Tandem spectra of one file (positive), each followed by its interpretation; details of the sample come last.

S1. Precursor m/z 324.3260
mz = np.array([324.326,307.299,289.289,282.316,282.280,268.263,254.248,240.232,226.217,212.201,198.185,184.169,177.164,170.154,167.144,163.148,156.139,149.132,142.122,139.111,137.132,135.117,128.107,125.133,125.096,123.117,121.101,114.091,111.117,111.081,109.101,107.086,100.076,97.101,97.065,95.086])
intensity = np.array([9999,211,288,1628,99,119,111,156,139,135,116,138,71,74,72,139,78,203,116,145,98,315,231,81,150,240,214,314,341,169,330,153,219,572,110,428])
annotation = ["C21H42NO+ precursor","C21H39O+","C21H37+","C19H40N+","C18H36NO+","C17H34NO+","C16H32NO+","C15H30NO+","C14H28NO+","C13H26NO+","C12H24NO+","C11H22NO+","C13H21+","C10H20NO+","C11H19O+","C12H19+","C9H18NO+","C11H17+","C8H16NO+","C9H15O+","C10H17+","C10H15+","C7H14NO+","C9H17+","C8H13O+","C9H15+","C9H13+","C6H12NO+","C8H15+","C7H11O+","C8H13+","C8H11+","C5H10NO+","C7H13+","C6H9O+","C7H11+"]
Assignment: A weak lead: FA 21:1 amide, C21H41NO, [M+H]+. Observed at 2046 s.

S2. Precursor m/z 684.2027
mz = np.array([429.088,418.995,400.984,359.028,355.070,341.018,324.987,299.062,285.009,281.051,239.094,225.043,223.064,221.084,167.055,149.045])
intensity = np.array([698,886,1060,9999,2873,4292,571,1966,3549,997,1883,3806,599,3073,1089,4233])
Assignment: Reads as siloxane background ion. Observed at 2055 s.

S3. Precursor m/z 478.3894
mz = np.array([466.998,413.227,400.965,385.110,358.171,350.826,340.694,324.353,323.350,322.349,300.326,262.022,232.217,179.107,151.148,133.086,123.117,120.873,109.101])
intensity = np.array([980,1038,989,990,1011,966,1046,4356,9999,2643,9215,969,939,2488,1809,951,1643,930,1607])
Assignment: Small ions: 123.117 C9H15+, 109.101 C8H13+. Observed at 2002 s.

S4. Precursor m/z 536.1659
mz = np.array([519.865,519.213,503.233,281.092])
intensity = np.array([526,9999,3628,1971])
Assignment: Reads as siloxane background ion. This scan alone may not settle the call. Observed at 2036 s.

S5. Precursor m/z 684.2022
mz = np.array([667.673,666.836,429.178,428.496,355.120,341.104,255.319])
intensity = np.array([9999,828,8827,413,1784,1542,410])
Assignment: Reads as siloxane background ion. This scan alone may not settle the call. Observed at 1986 s.

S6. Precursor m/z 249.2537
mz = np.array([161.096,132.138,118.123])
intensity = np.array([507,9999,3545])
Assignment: Small ions: 132.138 C7H18NO+, 118.123 C6H16NO+. Observed at 2056 s.

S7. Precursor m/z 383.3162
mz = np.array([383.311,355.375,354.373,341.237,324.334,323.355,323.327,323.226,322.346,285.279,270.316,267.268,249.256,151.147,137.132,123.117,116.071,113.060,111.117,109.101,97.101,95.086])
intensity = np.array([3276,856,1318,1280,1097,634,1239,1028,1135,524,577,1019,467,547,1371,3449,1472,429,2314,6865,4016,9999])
annotation = ["","","","","","","","","","C18H37O2+","","C18H35O+","C18H33+","C11H19+","C10H17+","C9H15+","","C6H9O2+","C8H15+","C8H13+","C7H13+","C7H11+"]
Assignment: Ion formula probably C23H43O4+. Observed at 2029 s.

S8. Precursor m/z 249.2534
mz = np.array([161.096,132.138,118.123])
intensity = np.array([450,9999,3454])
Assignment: Small ions: 132.138 C7H18NO+, 118.123 C6H16NO+. Observed at 1987 s.

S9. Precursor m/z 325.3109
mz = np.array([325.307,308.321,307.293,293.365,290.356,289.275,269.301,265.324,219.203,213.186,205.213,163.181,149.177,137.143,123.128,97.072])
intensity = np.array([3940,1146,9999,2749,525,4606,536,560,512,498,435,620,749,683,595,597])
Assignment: Ion formula C21H41O2+; adduct and structure open. This scan alone may not settle the call. Much of the strong signal is not assigned to this ion. Observed at 2019 s.

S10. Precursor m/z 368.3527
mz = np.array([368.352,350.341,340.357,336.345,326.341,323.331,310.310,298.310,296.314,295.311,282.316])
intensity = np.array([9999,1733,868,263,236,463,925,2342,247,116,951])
annotation = ["C23H46NO2+ precursor","C23H44NO+","C22H46NO+","","C21H44NO+","C22H43O+","C20H40NO+","C19H40NO+","","","C19H40N+"]
Assignment: Ion formula C23H46NO2+; adduct and structure open. This scan alone may not settle the call. Observed at 2019 s.

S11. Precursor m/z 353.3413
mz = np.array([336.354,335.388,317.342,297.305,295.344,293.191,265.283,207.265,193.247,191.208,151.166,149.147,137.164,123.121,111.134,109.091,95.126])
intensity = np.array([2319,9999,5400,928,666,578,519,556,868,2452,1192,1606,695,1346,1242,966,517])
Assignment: Ion formula C23H45O2+; adduct and structure open. This scan alone may not settle the call. Much of the strong signal is not assigned to this ion. Observed at 1984 s.

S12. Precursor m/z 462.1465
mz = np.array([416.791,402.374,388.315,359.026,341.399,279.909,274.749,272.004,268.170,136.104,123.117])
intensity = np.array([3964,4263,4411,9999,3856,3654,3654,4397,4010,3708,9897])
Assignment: Ion formula probably C22H30ClNNaO4S+. This scan alone may not settle the call. Observed at 2042 s.

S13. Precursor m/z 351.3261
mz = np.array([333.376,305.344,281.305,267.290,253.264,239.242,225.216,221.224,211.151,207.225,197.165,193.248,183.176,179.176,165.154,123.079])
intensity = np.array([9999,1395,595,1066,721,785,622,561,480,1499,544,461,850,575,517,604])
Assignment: Ion formula C23H43O2+; adduct and structure open. This scan alone may not settle the call. Much of the strong signal is not assigned to this ion. Observed at 2004 s.

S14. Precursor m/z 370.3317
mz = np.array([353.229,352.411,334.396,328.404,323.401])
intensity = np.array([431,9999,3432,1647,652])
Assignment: Ion formula C22H44NO3+; adduct and structure open. This scan alone may not settle the call. Much of the strong signal is not assigned to this ion. Observed at 2008 s.

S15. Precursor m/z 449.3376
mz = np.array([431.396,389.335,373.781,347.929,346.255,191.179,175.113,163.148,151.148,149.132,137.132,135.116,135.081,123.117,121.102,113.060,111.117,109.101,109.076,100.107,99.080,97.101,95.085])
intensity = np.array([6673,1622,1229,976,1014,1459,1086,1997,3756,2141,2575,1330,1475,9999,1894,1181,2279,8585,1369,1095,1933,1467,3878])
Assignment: Small ions: 163.148 C12H19+, 151.148 C11H19+, 137.132 C10H17+, 123.117 C9H15+, 121.102 C9H13+, 111.117 C8H15+, 109.101 C8H13+, 109.076 C6H9N2+, 97.101 C7H13+, 95.085 C7H11+. Observed at 2051 s.

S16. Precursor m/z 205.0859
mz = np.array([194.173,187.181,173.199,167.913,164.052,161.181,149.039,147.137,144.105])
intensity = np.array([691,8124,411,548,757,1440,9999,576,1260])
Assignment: Ion formula probably C12H13O3+. This scan alone may not settle the call. Much of the strong signal is not assigned to this ion. Observed at 2025 s.

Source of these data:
Organism or sample type: Homo sapiens
Mass spectrometer: LTQ Orbitrap Velos
Sample metadata: time: 48 h; treatment: icMERS-CoV infection; method: lipidomics LC-MS/MS, HSST3 column, positive mode; material: primary lung fibroblasts
Data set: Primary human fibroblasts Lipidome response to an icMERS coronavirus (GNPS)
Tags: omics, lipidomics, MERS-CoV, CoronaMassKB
